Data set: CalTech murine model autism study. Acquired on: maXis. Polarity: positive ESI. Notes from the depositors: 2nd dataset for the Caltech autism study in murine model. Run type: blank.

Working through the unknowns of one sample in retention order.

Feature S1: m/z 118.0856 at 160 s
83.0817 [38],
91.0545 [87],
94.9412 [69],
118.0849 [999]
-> Best ion formula, uncertain: C5H12NO2+. This scan alone may not settle the call.

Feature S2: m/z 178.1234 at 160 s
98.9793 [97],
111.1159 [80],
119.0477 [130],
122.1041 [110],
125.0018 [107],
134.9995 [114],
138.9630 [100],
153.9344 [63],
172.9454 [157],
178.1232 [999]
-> Best ion formula, uncertain: C11H16NO+. This scan alone may not settle the call.

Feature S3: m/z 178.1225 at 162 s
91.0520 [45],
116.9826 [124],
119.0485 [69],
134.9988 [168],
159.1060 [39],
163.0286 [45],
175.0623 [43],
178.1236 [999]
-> Composition C11H16NO+; not identified further. This scan alone may not settle the call.

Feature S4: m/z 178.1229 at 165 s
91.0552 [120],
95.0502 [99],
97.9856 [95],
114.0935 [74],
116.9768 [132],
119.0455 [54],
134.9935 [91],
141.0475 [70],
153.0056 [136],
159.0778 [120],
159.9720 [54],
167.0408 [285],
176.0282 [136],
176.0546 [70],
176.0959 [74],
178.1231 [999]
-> Best ion formula, uncertain: C11H16NO+. This scan alone may not settle the call.

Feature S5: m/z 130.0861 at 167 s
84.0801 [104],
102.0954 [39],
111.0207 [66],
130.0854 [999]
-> C6H12NO2+; most likely C6H11NO2 as [M+H]+. No structure assigned.

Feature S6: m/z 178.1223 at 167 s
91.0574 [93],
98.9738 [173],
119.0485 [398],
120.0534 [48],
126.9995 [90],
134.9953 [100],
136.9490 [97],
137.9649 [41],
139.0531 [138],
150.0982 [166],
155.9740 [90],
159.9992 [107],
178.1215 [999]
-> Best ion formula, uncertain: C11H16NO+.

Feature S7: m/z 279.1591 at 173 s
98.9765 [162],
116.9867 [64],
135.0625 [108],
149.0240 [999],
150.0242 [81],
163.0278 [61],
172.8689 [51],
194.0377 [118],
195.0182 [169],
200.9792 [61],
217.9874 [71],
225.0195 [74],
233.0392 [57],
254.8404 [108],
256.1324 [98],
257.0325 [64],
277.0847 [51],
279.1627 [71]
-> C16H23O4+; most likely C16H22O4 as [M+H]+. No structure assigned. Class: Benzene and substituted derivatives. Confidence 0.81.
Annotated peaks: 149.0240: C8H5O3+
Possible structures for C16H22O4 [M+H]+ (probability): Dibutyl phthalate, CCCCOC(=O)c1ccccc1C(=O)OCCCC: 0.17 | Diisobutyl phthalate, CC(C)COC(=O)c1ccccc1C(=O)OCC(C)C: 0.03 | something else: 0.80

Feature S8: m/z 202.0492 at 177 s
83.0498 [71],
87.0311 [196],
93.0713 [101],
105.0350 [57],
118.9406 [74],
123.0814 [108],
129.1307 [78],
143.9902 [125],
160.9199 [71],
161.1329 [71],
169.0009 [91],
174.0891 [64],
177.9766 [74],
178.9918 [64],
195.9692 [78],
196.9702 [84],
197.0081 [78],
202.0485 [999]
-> Best ion formula, uncertain: C9H9NNaO3+. Another ion of the same compound would help confirm this.

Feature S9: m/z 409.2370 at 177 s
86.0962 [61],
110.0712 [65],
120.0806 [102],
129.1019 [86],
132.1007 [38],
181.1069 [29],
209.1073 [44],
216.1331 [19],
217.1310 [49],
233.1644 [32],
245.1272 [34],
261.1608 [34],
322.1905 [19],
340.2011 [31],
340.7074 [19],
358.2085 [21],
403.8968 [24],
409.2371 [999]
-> Formula: undetermined. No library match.

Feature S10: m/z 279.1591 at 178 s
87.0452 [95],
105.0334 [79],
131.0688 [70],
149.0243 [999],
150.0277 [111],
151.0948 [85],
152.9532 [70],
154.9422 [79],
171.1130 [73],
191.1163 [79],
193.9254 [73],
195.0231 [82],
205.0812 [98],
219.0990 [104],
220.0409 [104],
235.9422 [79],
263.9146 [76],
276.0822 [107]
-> [M+H]+ of C16H22O4; a weak lead is Dibutyl phthalate, CCCCOC(=O)c1ccccc1C(=O)OCCCC or something close to it. Class: Benzene and substituted derivatives. Confidence 0.52.
Annotated peaks: 105.0334: C7H5O+ | 131.0688: C6H11O3+ | 149.0243: C8H5O3+ | 151.0948: C6H15O4+
Possible structures for C16H22O4 [M+H]+ (probability): Dibutyl phthalate, CCCCOC(=O)c1ccccc1C(=O)OCCCC: 0.24 | Butyl isobutyl phthalate, CCCCOC(=O)c1ccccc1C(=O)OCC(C)C: 0.07 | something else: 0.69

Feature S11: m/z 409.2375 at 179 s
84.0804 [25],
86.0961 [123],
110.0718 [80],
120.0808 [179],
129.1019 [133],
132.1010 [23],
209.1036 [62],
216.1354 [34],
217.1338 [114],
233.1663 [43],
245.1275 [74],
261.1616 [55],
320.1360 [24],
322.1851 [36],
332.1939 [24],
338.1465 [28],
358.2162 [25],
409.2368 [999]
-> Formula: undetermined. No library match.

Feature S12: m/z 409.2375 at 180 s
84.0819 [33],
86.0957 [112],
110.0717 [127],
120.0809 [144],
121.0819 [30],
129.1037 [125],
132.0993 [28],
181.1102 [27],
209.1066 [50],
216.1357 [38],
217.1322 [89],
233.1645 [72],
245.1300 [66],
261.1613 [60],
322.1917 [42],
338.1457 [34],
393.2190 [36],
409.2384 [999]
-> Formula: undetermined. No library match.

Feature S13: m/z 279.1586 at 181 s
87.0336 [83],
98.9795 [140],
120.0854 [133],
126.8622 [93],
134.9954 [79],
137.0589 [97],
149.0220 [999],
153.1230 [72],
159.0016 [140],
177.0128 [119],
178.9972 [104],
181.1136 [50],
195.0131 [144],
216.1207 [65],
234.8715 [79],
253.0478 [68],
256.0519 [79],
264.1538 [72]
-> C16H23O4+; most likely C16H22O4 as [M+H]+. No structure assigned. Class: Benzene and substituted derivatives. Confidence 0.80.
Annotated peaks: 137.0589: C8H9O2+ | 149.0220: C8H5O3+

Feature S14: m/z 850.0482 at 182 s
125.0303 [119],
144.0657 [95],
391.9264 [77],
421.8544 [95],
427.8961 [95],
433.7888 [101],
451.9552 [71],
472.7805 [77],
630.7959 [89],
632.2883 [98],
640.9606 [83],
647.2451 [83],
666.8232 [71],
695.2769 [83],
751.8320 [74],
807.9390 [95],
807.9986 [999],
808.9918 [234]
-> Mass differences fit C3H6 to 807.9986. Formula: undetermined. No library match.

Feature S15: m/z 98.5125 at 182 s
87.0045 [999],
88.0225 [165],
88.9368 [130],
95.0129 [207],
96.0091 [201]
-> Formula: undetermined. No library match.

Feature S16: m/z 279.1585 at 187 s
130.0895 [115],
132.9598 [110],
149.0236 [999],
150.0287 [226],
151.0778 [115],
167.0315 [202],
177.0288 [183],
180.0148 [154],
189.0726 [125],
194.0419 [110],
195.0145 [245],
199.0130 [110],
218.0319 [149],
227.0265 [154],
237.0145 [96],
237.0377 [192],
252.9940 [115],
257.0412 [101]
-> C16H23O4+; most likely C16H22O4 as [M+H]+. No structure assigned. Much of the strong signal is not assigned to this ion.

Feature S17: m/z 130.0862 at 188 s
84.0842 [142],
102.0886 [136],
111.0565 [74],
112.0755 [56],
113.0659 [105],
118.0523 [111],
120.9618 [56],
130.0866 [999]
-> Composition C6H12NO2+; not identified further.

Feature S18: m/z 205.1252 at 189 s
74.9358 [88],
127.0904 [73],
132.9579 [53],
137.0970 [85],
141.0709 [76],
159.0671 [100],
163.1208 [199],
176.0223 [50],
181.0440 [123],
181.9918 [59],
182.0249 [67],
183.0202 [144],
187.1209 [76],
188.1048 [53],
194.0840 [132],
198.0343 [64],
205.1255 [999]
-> Formula: undetermined. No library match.

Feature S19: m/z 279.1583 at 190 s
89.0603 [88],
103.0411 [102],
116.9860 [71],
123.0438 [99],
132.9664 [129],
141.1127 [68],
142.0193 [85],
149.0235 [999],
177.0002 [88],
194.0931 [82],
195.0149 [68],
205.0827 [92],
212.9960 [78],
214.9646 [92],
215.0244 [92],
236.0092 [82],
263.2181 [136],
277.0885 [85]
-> [M+H]+ of C16H22O4; a weak lead is Dibutyl phthalate, CCCCOC(=O)c1ccccc1C(=O)OCCCC or something close to it. Class: Benzene and substituted derivatives. Confidence 0.52.
Annotated peaks: 123.0438: C7H7O2+ | 149.0235: C8H5O3+
Possible structures for C16H22O4 [M+H]+ (probability): Dibutyl phthalate, CCCCOC(=O)c1ccccc1C(=O)OCCCC: 0.17 | 2-O-butan-2-yl 1-O-butyl benzene-1,2-dicarboxylate, CCCCOC(=O)c1ccccc1C(=O)OC(C)CC: 0.05 | Dibutyl terephthalate, CCCCOC(=O)c1ccc(C(=O)OCCCC)cc1: 0.03 | Diisobutyl phthalate, CC(C)COC(=O)c1ccccc1C(=O)OCC(C)C: 0.03 | Octyl hydrogen phthalate, CCCCCCCCOC(=O)c1ccccc1C(=O)O: 0.03 | something else: 0.69

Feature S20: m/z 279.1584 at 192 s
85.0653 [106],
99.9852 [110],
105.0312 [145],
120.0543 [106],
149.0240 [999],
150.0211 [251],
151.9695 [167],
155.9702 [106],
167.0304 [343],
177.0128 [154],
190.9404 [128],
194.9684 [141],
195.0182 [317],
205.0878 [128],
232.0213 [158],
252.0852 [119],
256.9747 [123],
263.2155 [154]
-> Best ion formula, uncertain: C16H23O4+. Much of the strong signal is not assigned to this ion.

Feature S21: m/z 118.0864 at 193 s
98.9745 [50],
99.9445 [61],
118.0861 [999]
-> Best ion formula, uncertain: C5H12NO2+. This scan alone may not settle the call.

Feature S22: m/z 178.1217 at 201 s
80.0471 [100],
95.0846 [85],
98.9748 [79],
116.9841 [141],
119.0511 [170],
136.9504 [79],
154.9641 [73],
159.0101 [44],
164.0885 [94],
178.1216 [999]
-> Best ion formula, uncertain: C11H16NO+. This scan alone may not settle the call.

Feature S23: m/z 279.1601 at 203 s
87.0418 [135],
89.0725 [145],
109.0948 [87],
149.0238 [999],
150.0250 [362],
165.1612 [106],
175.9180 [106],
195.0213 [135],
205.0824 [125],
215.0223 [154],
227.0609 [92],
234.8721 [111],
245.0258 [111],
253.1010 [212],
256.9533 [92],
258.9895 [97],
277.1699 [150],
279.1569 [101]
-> [M+H]+ of C16H22O4; a weak lead is Dibutyl phthalate, CCCCOC(=O)c1ccccc1C(=O)OCCCC or something close to it. Much of the strong signal is not assigned to this ion.

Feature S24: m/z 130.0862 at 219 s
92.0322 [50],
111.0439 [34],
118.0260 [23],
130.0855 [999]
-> Composition C6H12NO2+; not identified further.

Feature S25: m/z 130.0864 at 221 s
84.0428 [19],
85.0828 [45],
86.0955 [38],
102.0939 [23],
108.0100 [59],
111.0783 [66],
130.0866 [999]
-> C6H12NO2+; most likely C6H11NO2 as [M+H]+. No structure assigned.
